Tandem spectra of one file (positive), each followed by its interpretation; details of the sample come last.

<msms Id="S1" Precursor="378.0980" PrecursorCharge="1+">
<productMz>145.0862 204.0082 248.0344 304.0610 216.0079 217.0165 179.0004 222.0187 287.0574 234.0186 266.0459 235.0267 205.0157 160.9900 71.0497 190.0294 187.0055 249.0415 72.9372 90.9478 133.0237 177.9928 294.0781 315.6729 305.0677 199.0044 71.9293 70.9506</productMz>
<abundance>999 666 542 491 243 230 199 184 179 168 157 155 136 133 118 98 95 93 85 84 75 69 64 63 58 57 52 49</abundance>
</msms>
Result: By mass alone: 145.0862 C7H13O3+, 71.0497 C4H7O+. RT 77 s.

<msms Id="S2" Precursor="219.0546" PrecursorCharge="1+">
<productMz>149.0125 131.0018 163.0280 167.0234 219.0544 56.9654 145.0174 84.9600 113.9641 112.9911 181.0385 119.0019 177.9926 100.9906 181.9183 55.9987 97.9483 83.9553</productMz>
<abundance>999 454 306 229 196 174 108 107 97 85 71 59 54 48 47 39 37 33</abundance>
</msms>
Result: Probably not a sample metabolite as such: calcium adduct ion, CaC7H15O5+. Confidence 0.93. RT 78 s.

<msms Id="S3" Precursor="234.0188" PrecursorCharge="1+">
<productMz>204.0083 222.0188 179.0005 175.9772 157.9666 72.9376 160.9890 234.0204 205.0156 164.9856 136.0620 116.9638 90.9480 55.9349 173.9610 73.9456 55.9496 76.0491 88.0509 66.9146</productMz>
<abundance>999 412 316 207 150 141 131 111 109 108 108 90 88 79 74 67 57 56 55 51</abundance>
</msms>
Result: Losses from the precursor: CH2O to 204.0083. RT 79 s.

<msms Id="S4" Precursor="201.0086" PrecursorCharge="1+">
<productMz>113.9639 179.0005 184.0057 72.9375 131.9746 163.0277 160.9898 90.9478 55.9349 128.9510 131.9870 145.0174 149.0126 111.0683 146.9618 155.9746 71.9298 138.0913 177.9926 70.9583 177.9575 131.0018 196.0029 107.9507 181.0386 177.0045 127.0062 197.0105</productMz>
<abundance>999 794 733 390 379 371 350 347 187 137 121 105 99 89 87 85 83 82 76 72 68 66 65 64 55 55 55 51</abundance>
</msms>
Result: Probably not a sample metabolite as such: iron adduct ion, FeC6H11NO3+. Confidence 0.96. RT 80 s.

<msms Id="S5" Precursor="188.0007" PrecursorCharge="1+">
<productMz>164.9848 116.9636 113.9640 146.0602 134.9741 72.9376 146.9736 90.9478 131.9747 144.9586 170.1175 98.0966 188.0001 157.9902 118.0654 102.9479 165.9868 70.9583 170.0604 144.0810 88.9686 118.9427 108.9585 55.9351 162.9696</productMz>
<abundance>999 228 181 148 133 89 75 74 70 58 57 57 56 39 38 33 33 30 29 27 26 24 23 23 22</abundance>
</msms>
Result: Likely inorganic or metal-containing ion. Confidence 0.80. RT 80 s.

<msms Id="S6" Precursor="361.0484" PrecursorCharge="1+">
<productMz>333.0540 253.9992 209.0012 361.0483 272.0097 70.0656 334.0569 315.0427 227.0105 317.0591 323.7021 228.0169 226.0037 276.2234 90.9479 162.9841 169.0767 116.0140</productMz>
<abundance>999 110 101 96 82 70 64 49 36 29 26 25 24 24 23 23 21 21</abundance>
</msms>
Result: Losses from the precursor: CO to 333.0540. By mass alone: 70.0656 C4H8N+. RT 87 s.

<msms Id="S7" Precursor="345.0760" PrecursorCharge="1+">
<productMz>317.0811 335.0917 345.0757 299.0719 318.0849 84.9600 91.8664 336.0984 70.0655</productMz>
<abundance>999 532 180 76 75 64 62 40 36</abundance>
<annotation>"C20H13O4+" "" "C21H13O5+ (precursor)" "" "" "" "" "" ""</annotation>
</msms>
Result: Ion formula probably C21H13O5+. Confidence 0.72. RT 88 s.

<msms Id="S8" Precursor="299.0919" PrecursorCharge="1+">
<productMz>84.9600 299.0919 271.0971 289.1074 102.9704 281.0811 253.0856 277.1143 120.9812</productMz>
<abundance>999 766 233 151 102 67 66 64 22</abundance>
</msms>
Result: Probably not a sample metabolite as such: calcium adduct ion, CaC11H19N2O5+. Confidence 0.66. RT 89 s.

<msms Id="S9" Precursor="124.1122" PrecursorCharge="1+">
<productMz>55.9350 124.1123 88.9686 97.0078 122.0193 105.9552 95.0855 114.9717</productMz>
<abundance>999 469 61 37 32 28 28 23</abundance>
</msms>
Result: Ion formula probably C8H14N+. Possibly formed in the source. Some main peaks are unassigned, so the spectrum may be mixed. RT 89 s.

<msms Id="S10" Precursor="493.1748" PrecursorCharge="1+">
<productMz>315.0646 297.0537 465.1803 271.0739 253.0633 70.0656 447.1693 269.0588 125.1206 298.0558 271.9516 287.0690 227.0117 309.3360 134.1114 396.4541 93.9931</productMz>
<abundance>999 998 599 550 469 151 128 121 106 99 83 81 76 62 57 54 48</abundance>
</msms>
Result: Losses from the precursor: CO to 465.1803, CH2O2 to 447.1693. By mass alone: 70.0656 C4H8N+. Possible markers: 70.0656 (proline immonium). RT 90 s.

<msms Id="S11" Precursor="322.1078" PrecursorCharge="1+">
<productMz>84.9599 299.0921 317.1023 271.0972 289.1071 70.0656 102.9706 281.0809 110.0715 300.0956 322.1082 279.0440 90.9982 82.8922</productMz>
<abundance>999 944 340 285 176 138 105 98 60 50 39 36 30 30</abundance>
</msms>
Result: Probably not a sample metabolite as such: calcium adduct ion, CaC13H20N3O4+. Confidence 0.53. RT 90 s.

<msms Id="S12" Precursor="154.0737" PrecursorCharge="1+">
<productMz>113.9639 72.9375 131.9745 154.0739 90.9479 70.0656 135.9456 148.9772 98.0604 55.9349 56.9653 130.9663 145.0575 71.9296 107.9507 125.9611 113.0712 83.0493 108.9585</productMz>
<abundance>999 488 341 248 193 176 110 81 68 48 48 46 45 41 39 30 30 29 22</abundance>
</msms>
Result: By mass alone: 98.0604 C5H8NO+. RT 91 s.

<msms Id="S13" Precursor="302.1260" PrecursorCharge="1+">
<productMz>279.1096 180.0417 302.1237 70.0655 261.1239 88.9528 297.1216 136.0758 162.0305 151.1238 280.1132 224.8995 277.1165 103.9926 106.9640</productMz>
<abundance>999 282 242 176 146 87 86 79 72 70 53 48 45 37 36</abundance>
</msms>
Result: By mass alone: 136.0758 C8H10NO+, 70.0655 C4H8N+. Possible markers: 70.0655 (proline immonium). RT 91 s.

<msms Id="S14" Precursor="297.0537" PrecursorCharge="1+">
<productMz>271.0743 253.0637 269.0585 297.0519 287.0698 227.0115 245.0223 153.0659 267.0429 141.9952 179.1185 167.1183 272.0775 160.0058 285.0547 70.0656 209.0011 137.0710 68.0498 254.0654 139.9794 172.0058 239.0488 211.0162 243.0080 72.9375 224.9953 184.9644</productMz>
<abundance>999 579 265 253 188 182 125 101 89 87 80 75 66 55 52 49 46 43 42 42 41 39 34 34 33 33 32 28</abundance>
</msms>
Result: Probably not a sample metabolite as such: iron adduct ion, FeC11H17N2O4+. Confidence 0.79. RT 92 s.

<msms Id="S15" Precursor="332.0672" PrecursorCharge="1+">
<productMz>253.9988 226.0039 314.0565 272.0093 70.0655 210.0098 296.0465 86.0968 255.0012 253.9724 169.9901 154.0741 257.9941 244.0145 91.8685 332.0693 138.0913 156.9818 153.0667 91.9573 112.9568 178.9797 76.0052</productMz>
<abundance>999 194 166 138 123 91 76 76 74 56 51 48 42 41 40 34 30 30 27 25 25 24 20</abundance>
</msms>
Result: Losses from the precursor: H2O to 314.0565. By mass alone: 86.0968 C5H12N+, 70.0655 C4H8N+. RT 92 s.

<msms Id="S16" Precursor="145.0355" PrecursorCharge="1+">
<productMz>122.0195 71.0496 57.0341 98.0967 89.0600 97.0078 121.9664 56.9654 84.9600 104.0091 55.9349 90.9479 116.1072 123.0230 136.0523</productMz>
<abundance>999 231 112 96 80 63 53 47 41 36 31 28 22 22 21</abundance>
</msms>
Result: By mass alone: 71.0496 C4H7O+. RT 93 s.

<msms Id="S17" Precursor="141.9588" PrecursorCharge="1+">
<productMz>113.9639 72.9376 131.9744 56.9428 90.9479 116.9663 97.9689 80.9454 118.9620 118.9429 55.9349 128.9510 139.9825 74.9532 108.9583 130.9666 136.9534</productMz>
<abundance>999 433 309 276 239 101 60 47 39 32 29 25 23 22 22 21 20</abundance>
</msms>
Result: Likely inorganic or metal-containing ion. Confidence 0.80. RT 98 s.

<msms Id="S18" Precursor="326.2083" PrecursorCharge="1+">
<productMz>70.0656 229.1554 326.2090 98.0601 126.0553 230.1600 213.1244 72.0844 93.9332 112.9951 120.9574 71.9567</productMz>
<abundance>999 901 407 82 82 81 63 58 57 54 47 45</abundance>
<annotation>"C4H8N+" "C11H21N2O3+" "C16H28N3O4+ (precursor)" "C5H8NO+" "C6H8NO2+" "" "C10H17N2O3+" "" "" "" "" ""</annotation>
</msms>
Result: [M+H]+ of C16H27N3O4; a weak lead is Pro-Pro-Ile, CCC(C)C(NC(=O)C1CCCN1C(=O)C1CCCN1)C(=O)O or something close to it. Confidence 0.52. RT 108 s.
Candidates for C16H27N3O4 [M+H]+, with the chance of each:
  Pro-Pro-Ile, CCC(C)C(NC(=O)C1CCCN1C(=O)C1CCCN1)C(=O)O, p=0.05
  Pro-Pro-Leu, CC(C)CC(NC(=O)C1CCCN1C(=O)C1CCCN1)C(=O)O, p=0.05
  none of these, p=0.90

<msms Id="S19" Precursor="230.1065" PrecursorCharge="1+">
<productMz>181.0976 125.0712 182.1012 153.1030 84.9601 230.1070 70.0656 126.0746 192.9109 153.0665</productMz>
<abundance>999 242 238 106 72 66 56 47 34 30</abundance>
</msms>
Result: By mass alone: 153.1030 C8H13N2O+, 125.0712 C6H9N2O+, 70.0656 C4H8N+. RT 109 s.

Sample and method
Sample origin: Pseudomonas psychrophila
Acquired on: Q Exactive
Preparation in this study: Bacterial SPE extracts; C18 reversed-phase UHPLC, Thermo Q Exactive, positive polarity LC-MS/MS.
Study design: Extracts of Pseudomonas psychrophila isolates from cheese were profiled by untargeted LC-MS/MS. Some cultures were grown with added iron (3 mM Fe), alongside blanks and standard mixes.
Method: C18 RP, positive, Q Exactive
Title: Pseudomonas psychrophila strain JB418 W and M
Tags: bacteria, cheese culture
